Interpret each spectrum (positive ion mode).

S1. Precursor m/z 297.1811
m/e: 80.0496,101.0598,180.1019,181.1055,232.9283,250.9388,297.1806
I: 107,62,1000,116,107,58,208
annotation: C5H6N+,C5H9O2+,C10H14NO2+,-,-,-,precursor
-> Ion formula probably C15H25N2O4+. This scan alone may not settle the call. Estimated probability 0.62. RT = 118 s

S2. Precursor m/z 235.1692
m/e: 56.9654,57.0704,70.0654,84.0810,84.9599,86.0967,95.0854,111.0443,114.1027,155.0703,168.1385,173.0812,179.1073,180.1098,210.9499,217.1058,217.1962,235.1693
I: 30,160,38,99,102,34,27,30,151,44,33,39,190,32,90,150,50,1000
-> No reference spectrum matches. Formula: undetermined. Neutral losses: C4H8 to 179.1073. Low-mass fragments fit 95.0854 C7H11+, 86.0967 C5H12N+, 84.0810 C5H10N+, 70.0654 C4H8N+, 57.0704 C4H9+. Often a marker: 86.0967 (leucine or isoleucine immonium), 84.0810 (lysine or pipecolate immonium), 70.0654 (proline immonium); isomers are possible. RT = 118 s

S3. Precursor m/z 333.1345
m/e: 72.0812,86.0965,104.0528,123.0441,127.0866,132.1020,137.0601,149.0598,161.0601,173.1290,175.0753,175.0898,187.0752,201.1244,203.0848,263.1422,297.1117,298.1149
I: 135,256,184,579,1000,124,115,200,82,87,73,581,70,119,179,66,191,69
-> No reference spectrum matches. Formula: undetermined. Low-mass fragments fit 86.0965 C5H12N+, 72.0812 C4H10N+. Often a marker: 86.0965 (leucine or isoleucine immonium); isomers are possible. RT = 121 s

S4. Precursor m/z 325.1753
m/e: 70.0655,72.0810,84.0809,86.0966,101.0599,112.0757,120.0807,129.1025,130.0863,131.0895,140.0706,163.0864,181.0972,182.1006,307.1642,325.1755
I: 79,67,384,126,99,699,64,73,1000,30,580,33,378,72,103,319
annotation: C4H8N+,C4H10N+,C5H10N+,C5H12N+,C5H9O2+,C6H10NO+,C8H10N+,C6H13N2O+,C6H12NO2+,-,C7H10NO2+,-,C9H13N2O2+,-,C16H23N2O4+,precursor
-> Ion formula probably C16H25N2O5+. Estimated probability 0.63. RT = 122 s

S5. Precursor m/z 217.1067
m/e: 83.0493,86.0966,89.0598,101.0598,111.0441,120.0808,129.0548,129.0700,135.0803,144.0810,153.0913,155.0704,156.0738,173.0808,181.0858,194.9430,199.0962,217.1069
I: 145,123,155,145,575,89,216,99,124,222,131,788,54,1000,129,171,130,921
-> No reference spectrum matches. Formula: undetermined. Neutral losses: H2O to 199.0962, 2 H2O to 181.0858, CH2O2 + H2O to 153.0913. Low-mass fragments fit 144.0810 C10H10N+, 129.0700 C10H9+, 120.0808 C8H10N+, 89.0598 C4H9O2+, 86.0966 C5H12N+. Often a marker: 89.0598 (polyethylene glycol unit); isomers are possible. RT = 124 s

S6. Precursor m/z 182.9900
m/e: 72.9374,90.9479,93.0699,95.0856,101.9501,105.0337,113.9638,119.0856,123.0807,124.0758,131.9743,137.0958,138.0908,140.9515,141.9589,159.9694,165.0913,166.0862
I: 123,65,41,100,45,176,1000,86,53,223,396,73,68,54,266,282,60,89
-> Reads as inorganic or metal-containing ion. Estimated probability 0.80. RT = 125 s

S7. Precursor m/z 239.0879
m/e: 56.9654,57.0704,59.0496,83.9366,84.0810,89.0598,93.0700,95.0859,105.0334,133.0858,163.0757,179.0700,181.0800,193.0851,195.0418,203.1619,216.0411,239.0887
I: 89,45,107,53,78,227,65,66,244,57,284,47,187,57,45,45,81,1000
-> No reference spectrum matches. Formula: undetermined. Low-mass fragments fit 95.0859 C7H11+, 93.0700 C7H9+, 89.0598 C4H9O2+, 59.0496 C3H7O+, 57.0704 C4H9+. Often a marker: 89.0598 (polyethylene glycol unit); isomers are possible. RT = 127 s

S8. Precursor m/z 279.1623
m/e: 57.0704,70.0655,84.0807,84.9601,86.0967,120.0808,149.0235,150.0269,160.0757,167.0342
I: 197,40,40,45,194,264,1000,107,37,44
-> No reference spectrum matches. Formula: undetermined. Low-mass fragments fit 120.0808 C8H10N+, 86.0967 C5H12N+, 57.0704 C4H9+. Often a marker: 120.0808 (phenylalanine immonium), 86.0967 (leucine or isoleucine immonium); isomers are possible. RT = 127 s

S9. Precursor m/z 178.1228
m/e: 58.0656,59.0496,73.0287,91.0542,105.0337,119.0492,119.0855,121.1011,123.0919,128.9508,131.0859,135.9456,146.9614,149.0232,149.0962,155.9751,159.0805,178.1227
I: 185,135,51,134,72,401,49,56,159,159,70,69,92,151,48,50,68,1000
annotation: C3H8N+,C3H7O+,-,C7H7+,C7H5O+,C8H7O+,C9H11+,C9H13+,-,-,C10H11+,-,-,-,C10H13O+,-,-,precursor
-> [M]+ of C11H16NO; best candidate, uncertain: trimethyl(phenacyl)azanium, C[N+](C)(C)CC(=O)c1ccccc1. Estimated probability 0.59. RT = 128 s.
Chance of each structure for C11H16NO [M]+: trimethyl(phenacyl)azanium, C[N+](C)(C)CC(=O)c1ccccc1 (0.59) | none of these (0.41)

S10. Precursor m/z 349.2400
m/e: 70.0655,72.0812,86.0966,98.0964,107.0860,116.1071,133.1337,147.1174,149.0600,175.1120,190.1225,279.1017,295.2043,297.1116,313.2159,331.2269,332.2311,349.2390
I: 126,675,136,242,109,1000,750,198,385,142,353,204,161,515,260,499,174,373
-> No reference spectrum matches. Formula: undetermined. Low-mass fragments fit 147.1174 C11H15+, 133.1337 C6H17N2O+, 107.0860 C8H11+, 98.0964 C6H12N+, 86.0966 C5H12N+, 72.0812 C4H10N+, 70.0655 C4H8N+. RT = 132 s

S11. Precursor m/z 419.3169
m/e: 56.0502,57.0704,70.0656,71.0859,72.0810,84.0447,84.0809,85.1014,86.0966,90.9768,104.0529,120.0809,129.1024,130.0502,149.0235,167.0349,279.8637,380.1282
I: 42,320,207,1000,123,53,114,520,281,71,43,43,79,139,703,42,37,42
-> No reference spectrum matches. Formula: undetermined. Low-mass fragments fit 130.0502 C5H8NO3+, 86.0966 C5H12N+, 85.1014 C6H13+, 84.0809 C5H10N+, 84.0447 C4H6NO+, 72.0810 C4H10N+, 71.0859 C5H11+, 70.0656 C4H8N+, 57.0704 C4H9+. Often a marker: 86.0966 (leucine or isoleucine immonium), 70.0656 (proline immonium); isomers are possible. RT = 135 s

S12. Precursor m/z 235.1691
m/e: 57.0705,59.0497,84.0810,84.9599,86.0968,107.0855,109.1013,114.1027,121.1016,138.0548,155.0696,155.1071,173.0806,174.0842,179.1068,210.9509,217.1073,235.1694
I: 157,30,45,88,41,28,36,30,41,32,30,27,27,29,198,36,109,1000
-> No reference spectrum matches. Formula: undetermined. Neutral losses: C4H8 to 179.1068. Low-mass fragments fit 155.1071 C9H15O2+, 121.1016 C9H13+, 109.1013 C8H13+, 107.0855 C8H11+, 86.0968 C5H12N+, 84.0810 C5H10N+, 59.0497 C3H7O+, 57.0705 C4H9+. Often a marker: 86.0968 (leucine or isoleucine immonium), 84.0810 (lysine or pipecolate immonium); isomers are possible. RT = 135 s

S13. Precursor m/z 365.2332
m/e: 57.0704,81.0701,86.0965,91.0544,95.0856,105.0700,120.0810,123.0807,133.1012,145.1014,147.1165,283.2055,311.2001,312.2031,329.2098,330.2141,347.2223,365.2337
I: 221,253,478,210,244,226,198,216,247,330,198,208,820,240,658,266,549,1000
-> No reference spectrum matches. Formula: undetermined. Neutral losses: H2O to 347.2223, 3 H2O to 311.2001. Low-mass fragments fit 147.1165 C11H15+, 145.1014 C11H13+, 133.1012 C10H13+, 120.0810 C8H10N+, 105.0700 C8H9+, 95.0856 C7H11+, 91.0544 C7H7+, 86.0965 C5H12N+, 81.0701 C6H9+, 57.0704 C4H9+. Often a marker: 120.0810 (phenylalanine immonium), 91.0544 (benzyl or tropylium), 86.0965 (leucine or isoleucine immonium); isomers are possible. RT = 136 s

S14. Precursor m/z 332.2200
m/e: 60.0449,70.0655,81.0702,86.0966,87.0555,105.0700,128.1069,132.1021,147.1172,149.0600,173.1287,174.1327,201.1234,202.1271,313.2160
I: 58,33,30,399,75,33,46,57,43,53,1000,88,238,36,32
annotation: C2H6NO+,-,-,C5H12N+,C3H7N2O+,-,C7H14NO+,C6H14NO2+,C11H15+,C9H9O2+,C8H17N2O2+,-,C9H17N2O3+,-,-
-> [M+H]+ of C15H29N3O5; a weak lead is Ser-Ile-Leu, CCC(C)C(NC(=O)C(N)CO)C(=O)NC(CC(C)C)C(=O)O or something close to it. Class: Carboxylic acids and derivatives. Estimated probability 0.51. RT = 138 s

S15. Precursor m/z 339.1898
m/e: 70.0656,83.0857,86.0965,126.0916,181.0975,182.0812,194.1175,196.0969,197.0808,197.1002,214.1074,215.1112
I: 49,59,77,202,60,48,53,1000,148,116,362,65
annotation: C4H8N+,C6H11+,C5H12N+,C7H12NO+,C9H13N2O2+,C9H12NO3+,C11H16NO2+,C10H14NO3+,C10H13O4+,-,C10H16NO4+,-
-> Ion formula probably C17H27N2O5+. This scan alone may not settle the call. Estimated probability 0.60. RT = 139 s

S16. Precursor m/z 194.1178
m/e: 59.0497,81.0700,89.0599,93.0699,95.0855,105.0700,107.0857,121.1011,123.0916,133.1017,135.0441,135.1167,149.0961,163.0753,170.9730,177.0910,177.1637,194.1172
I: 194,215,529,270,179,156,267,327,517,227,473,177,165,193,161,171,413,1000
annotation: C3H7O+,C6H9+,-,C7H9+,C7H11+,C8H9+,C8H11+,C9H13+,-,C10H13+,C8H7O2+,C10H15+,C10H13O+,C10H11O2+,-,C11H13O2+,-,precursor
-> Ion formula probably C11H16NO2+. Estimated probability 0.89. RT = 141 s.
Chance of each structure for C11H15NO2 [M+H]+: 4-oxoadamantane-1-carboxamide, NC(=O)C12CC3CC(C1)C(=O)C(C3)C2 (0.14) | 2-oxa-4-azatetracyclo[6.3.1.16,10.01,5]tridecan-3-one, O=C1NC2C3CC4CC(C3)CC2(C4)O1 (0.08) | 5-hydroxyiminotricyclo[4.3.1.13,8]undecan-4-one, O=C1C(=NO)C2CC3CC(CC1C3)C2 (0.04) | none of these (0.74)

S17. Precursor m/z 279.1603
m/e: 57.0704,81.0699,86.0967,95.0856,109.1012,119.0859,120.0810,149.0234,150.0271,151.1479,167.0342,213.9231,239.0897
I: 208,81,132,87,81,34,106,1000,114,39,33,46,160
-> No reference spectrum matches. Formula: undetermined. Low-mass fragments fit 120.0810 C8H10N+, 109.1012 C8H13+, 95.0856 C7H11+, 86.0967 C5H12N+, 81.0699 C6H9+, 57.0704 C4H9+. RT = 142 s

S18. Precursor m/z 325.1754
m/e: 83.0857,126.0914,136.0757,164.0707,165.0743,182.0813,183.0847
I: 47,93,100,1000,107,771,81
annotation: C6H11+,C7H12NO+,C8H10NO+,C9H10NO2+,-,C9H12NO3+,-
-> Ion formula probably C16H25N2O5+. This spectrum alone may not be enough to confirm it. Estimated probability 0.72. RT = 143 s

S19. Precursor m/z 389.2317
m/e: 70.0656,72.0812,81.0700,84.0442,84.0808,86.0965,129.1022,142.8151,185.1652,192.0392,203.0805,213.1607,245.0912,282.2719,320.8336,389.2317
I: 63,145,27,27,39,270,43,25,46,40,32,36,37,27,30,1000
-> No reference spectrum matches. Formula: undetermined. Low-mass fragments fit 86.0965 C5H12N+, 84.0808 C5H10N+, 84.0442 C4H6NO+, 81.0700 C6H9+, 72.0812 C4H10N+, 70.0656 C4H8N+. Often a marker: 86.0965 (leucine or isoleucine immonium), 70.0656 (proline immonium); isomers are possible. RT = 145 s

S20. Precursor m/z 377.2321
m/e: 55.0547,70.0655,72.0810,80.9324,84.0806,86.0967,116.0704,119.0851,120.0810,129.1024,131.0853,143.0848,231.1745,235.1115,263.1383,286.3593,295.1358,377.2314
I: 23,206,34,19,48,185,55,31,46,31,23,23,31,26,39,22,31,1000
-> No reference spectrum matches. Formula: undetermined. Neutral losses: C6H10O4 to 231.1745. Low-mass fragments fit 131.0853 C10H11+, 120.0810 C8H10N+, 119.0851 C9H11+, 116.0704 C5H10NO2+, 86.0967 C5H12N+, 84.0806 C5H10N+, 72.0810 C4H10N+, 70.0655 C4H8N+, 55.0547 C4H7+. Often a marker: 120.0810 (phenylalanine immonium), 86.0967 (leucine or isoleucine immonium), 84.0806 (lysine or pipecolate immonium); isomers are possible. RT = 148 s

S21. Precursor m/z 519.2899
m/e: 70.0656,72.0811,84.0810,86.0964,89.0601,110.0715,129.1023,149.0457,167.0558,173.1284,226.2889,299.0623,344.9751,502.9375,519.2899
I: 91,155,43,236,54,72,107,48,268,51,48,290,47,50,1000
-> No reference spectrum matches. Formula: undetermined. Low-mass fragments fit 89.0601 C4H9O2+, 86.0964 C5H12N+, 84.0810 C5H10N+, 72.0811 C4H10N+, 70.0656 C4H8N+. Often a marker: 89.0601 (polyethylene glycol unit), 86.0964 (leucine or isoleucine immonium), 70.0656 (proline immonium); isomers are possible. RT = 149 s

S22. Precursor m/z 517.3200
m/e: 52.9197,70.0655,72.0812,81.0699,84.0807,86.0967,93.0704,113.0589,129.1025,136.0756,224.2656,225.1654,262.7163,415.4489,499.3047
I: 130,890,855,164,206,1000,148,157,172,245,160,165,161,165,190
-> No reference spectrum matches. Formula: undetermined. Low-mass fragments fit 93.0704 C7H9+, 86.0967 C5H12N+, 84.0807 C5H10N+, 81.0699 C6H9+, 72.0812 C4H10N+, 70.0655 C4H8N+. Often a marker: 86.0967 (leucine or isoleucine immonium), 84.0807 (lysine or pipecolate immonium), 70.0655 (proline immonium); isomers are possible. RT = 155 s

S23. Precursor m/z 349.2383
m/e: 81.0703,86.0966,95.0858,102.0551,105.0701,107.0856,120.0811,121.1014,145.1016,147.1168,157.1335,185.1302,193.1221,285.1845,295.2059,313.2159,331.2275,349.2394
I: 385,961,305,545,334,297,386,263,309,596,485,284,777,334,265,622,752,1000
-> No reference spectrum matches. Formula: undetermined. Neutral losses: H2O to 331.2275, 2 H2O to 313.2159, 3 H2O to 295.2059. Low-mass fragments fit 147.1168 C11H15+, 145.1016 C11H13+, 121.1014 C9H13+, 120.0811 C8H10N+, 107.0856 C8H11+, 105.0701 C8H9+, 102.0551 C4H8NO2+, 95.0858 C7H11+, 86.0966 C5H12N+, 81.0703 C6H9+. Often a marker: 120.0811 (phenylalanine immonium), 86.0966 (leucine or isoleucine immonium); isomers are possible. RT = 155 s

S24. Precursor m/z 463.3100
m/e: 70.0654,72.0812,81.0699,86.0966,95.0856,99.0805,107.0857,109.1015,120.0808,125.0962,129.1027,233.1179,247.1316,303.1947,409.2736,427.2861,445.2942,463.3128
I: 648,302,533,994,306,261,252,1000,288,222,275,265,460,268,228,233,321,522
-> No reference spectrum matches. Formula: undetermined. Low-mass fragments fit 129.1027 C6H13N2O+, 120.0808 C8H10N+, 109.1015 C8H13+, 107.0857 C8H11+, 95.0856 C7H11+, 86.0966 C5H12N+, 81.0699 C6H9+, 72.0812 C4H10N+, 70.0654 C4H8N+. Often a marker: 120.0808 (phenylalanine immonium), 86.0966 (leucine or isoleucine immonium), 70.0654 (proline immonium); isomers are possible. RT = 157 s

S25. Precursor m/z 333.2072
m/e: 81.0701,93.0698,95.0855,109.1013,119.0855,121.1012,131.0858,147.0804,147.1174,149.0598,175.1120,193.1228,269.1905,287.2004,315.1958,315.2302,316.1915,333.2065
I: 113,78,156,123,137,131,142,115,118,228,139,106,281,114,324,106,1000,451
annotation: C6H9+,C7H9+,C7H11+,C8H13+,C9H11+,C9H13+,C10H11+,C10H11O+,C11H15+,C9H9O2+,C12H15O+,C12H17O2+,C19H25O+,C19H27O2+,C20H27O3+,-,-,precursor
-> C20H29O4+; most likely C20H28O4 as [M+H]+. No structure assigned. Estimated probability 0.78. RT = 162 s.
Chance of each structure for C20H28O4 [M+H]+: CC(C)(O)c1ccc2c(c1)C(O)CC1C(C)(C(=O)O)CCCC21C (0.10) | none of these (0.90)

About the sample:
Organism or sample type: Rattus norvegicus
Mass spectrometer: Q Exactive
Sample: material: feces
Dataset: ONR RatStudy
